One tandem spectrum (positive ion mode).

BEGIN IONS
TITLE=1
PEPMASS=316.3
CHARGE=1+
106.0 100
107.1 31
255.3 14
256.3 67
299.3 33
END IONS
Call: Ion formula probably C18H38NO3+. The call may need more than this one scan. Eluted at 836 s. Energy setting: 35.
